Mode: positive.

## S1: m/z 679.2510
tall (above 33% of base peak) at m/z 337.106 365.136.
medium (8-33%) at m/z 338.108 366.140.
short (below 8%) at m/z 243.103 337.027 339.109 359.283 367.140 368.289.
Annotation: Ranked ion formulas (unconfirmed): C29H43O18+ (score 0.12, explains 100%). Elutes at 534 s.

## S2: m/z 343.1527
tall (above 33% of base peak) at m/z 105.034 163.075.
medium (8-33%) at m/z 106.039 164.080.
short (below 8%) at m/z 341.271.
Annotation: Assigned ions: 163.075 C10H11O2+, 105.034 C7H5O+. [M+H]+ of C20H22O5; best candidate, uncertain: Di(propylene glycol) dibenzoate, CC(COCC(C)OC(=O)c1ccccc1)OC(=O)c1ccccc1. Likely class: Benzene and substituted derivatives. Elutes at 537 s.
Ranked candidates for C20H22O5 [M+H]+: Di(propylene glycol) dibenzoate, CC(COCC(C)OC(=O)c1ccccc1)OC(=O)c1ccccc1 61% | 2-(2-benzoyloxypropoxy)propyl benzoate, CC(COC(=O)c1ccccc1)OCC(C)OC(=O)c1ccccc1 11% | 3-(3-benzoyloxypropoxy)propyl benzoate, O=C(OCCCOCCCOC(=O)c1ccccc1)c1ccccc1 10% | 2-(1-benzoyloxypropan-2-yloxy)propyl benzoate, CC(COC(=O)c1ccccc1)OC(C)COC(=O)c1ccccc1 9% | not listed 9%

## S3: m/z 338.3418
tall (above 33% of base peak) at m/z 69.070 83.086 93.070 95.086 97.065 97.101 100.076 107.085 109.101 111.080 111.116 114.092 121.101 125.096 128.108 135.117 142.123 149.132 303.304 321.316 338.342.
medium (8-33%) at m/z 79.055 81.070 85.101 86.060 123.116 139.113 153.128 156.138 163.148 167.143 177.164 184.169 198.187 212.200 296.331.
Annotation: C22H44NO+; most likely C22H43NO as [M+H]+. No structure assigned. Likely class: Fatty Acyls. Elutes at 551 s.

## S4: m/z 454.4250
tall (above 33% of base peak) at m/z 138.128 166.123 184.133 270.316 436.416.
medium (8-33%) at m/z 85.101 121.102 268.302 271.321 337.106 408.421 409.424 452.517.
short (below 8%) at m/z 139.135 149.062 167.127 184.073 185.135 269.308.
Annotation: Fragments: 270.316 C18H40N+, 184.133 C10H18NO2+, 166.123 C10H16NO+, 138.128 C9H16N+. Tentatively 10-(octadecylamino)-10-oxodecanoic acid, CCCCCCCCCCCCCCCCCCNC(=O)CCCCCCCCC(=O)O or a related isomer (C28H55NO3, [M+H]+). Likely class: Fatty Acyls. Elutes at 553 s.
Ranked candidates for C28H55NO3 [M+H]+: 10-(octadecylamino)-10-oxodecanoic acid, CCCCCCCCCCCCCCCCCCNC(=O)CCCCCCCCC(=O)O 68% | not listed 32%

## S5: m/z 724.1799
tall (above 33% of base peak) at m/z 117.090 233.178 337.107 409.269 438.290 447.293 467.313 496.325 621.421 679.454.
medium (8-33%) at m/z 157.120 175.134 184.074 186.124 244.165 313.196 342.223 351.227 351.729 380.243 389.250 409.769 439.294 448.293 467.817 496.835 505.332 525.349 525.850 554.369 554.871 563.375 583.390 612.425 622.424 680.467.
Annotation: Unknown. Elutes at 554 s.

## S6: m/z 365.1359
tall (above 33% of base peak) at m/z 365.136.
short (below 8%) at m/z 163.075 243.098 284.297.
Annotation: Ion formula probably C20H22NaO5+. This scan alone may not settle the call. Elutes at 579 s.

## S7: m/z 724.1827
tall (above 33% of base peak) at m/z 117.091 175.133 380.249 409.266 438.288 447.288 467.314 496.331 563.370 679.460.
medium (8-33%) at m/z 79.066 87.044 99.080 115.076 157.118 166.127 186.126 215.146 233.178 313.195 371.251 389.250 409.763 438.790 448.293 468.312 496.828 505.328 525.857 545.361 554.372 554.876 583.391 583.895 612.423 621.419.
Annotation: By mass alone: 87.044 C4H7O2+. Elutes at 588 s.

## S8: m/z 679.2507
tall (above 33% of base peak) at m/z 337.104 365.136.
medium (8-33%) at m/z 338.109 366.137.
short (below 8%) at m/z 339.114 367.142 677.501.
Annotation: Ranked ion formulas (unconfirmed): C40H39O10+ (score 0.08, explains 96%). Elutes at 596 s.

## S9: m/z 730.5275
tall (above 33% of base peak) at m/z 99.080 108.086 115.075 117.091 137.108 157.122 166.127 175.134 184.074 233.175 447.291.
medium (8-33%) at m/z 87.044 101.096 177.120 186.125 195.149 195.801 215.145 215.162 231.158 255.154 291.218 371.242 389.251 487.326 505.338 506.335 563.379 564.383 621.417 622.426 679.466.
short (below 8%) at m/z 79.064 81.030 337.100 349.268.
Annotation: By mass alone: 137.108 C8H13N2+, 87.044 C4H7O2+. Elutes at 601 s.

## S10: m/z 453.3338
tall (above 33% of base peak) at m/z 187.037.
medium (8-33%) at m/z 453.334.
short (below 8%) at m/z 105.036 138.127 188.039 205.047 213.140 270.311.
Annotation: Ion formula probably C28H46NaO3+. Elutes at 605 s.
Ranked candidates for C28H46O3 [M+Na]+: Cc1c(O)cc2c(c1C=O)OC(C)(CCCC(C)CCCC(C)CCCC(C)C)CC2 11% | Cc1cc(O)c(C=O)c2c1OC(C)(CCCC(C)CCCC(C)CCCC(C)C)CC2 10% | CC(=O)c1c(O)ccc2c1OC(C)(CCCC(C)CCCC(C)CCCC(C)C)CC2 6% | CC(=O)c1cc2c(cc1O)OC(C)(CCCC(C)CCCC(C)CCCC(C)C)CC2 4% | not listed 69%

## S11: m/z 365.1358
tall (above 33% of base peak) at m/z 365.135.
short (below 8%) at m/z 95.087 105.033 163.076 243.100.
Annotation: Ion formula probably C20H22NaO5+. This scan alone may not settle the call. Elutes at 609 s.

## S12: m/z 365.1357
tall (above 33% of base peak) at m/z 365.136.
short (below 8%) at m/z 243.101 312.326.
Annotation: Ion formula probably C20H22NaO5+. This scan alone may not settle the call. Elutes at 610 s.

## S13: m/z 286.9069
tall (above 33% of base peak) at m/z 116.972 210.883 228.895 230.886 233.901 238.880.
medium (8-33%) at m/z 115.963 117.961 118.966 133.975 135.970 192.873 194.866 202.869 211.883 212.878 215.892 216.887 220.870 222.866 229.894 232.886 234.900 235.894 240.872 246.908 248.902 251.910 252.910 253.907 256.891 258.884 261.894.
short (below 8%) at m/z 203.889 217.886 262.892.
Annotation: Reads as inorganic or metal-containing ion. Elutes at 617 s.

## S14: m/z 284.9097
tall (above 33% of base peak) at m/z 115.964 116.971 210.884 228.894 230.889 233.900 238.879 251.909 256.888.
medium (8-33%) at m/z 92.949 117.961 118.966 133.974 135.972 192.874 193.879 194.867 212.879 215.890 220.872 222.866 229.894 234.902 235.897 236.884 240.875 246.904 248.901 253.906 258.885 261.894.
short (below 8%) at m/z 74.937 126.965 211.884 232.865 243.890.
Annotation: Reads as inorganic or metal-containing ion. Elutes at 620 s.

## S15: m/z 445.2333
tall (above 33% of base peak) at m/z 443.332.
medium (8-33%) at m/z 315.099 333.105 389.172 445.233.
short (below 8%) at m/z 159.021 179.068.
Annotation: Ion formula probably C20H39NaO7P+. Much of the strong signal is not assigned to this ion. Elutes at 620 s.

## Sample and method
Acquired on: maXis
Sample metadata: method: C18 RP-UPLC maXis Impact positive mode; run type: blank
Tags: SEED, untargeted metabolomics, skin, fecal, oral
